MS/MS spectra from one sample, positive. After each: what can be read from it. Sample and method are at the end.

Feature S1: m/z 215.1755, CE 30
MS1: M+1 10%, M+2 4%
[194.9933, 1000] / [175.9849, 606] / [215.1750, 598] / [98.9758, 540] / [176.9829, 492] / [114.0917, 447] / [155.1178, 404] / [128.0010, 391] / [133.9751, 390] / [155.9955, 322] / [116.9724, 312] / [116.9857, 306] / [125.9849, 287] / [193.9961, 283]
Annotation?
Best ion formula, uncertain: C11H23N2O2+. The call may need more than this one scan. Some main peaks are unassigned, so the spectrum may be mixed. It comes off at 9.9 min.

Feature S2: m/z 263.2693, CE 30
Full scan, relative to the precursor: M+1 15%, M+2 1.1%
[132.1383, 1000] [C7H18NO+] / [146.1539, 157] [C8H20NO+] / [133.1418, 78] / [118.1229, 28] / [98.9761, 27] / [90.0918, 25] / [86.0970, 24] / [72.0815, 23] / [101.9503, 22] / [160.0456, 21]
What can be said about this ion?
C14H35N2O2+; most likely C7H17NO as [2M+H]+. No structure assigned. This ion alone may not settle the call. (p = 0.72). It comes off at 10.0 min.

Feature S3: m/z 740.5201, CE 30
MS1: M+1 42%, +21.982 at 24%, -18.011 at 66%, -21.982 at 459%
[164.0083, 1000] [C2H8NNaO4P+] / [184.0736, 968] / [120.9662, 652] / [92.0789, 382] / [599.4967, 310] / [59.0612, 253] / [224.7768, 162] / [57.0708, 142] [C4H9+] / [56.9267, 126]
Identity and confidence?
Best ion formula, uncertain: C39H76NNaO8P+. (p = 0.86). It comes off at 10.0 min.

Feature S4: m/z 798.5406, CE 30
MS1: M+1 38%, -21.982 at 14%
[184.0734, 1000] / [92.0760, 400] / [162.9566, 362] [C2H5KO4P+] / [86.0968, 273] [C5H12N+] / [102.1277, 176] [C6H16N+] / [136.9399, 146] / [502.6580, 145] / [234.8416, 136] / [221.2391, 128] / [242.9284, 128] / [64.9195, 118]
What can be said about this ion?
Probably PC 34:1, C42H82NO8P, as [M+K]+. This ion alone may not settle the call. (p = 0.84). It comes off at 9.9 min.

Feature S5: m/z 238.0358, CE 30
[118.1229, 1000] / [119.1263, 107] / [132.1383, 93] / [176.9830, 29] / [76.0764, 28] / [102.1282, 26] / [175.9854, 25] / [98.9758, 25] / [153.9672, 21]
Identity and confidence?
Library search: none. No formula scored well. The spectrum may be mixed. It comes off at 10.0 min.

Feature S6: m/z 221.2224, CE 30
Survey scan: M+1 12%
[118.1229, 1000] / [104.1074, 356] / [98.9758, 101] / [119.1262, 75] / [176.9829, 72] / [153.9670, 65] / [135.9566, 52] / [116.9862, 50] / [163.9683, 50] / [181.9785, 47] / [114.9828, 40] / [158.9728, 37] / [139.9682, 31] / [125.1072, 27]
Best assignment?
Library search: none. No formula scored well. Small ions: 118.1229 C6H16NO+, 104.1074 C5H14NO+. It comes off at 10.0 min.

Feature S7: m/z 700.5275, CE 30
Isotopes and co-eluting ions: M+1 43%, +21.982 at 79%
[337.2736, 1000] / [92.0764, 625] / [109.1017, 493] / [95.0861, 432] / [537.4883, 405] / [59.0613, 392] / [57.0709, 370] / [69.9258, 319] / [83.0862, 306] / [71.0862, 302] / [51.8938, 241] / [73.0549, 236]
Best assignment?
Best ion formula, uncertain: C39H75NO7P+. It comes off at 10.0 min.

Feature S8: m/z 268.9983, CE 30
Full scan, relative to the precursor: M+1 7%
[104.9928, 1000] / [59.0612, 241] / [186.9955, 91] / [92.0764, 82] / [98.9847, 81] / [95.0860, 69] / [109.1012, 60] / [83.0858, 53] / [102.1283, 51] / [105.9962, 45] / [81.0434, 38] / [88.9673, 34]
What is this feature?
Reads as salt cluster ion (C6H9O6Na4+). (p = 0.97). It comes off at 9.9 min.

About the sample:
Organism: Homo sapiens
MS platform: Thermo Q Exactive Orbitrap
Run details: material: cultured cells; genotype: IFITM3 overexpression; strain: K562; chromatography: Reversed phase; ACQUITY UPLC HSS T3 (150 x 2.1mm,1.8um); group: K562 Oe-IFITM3
Data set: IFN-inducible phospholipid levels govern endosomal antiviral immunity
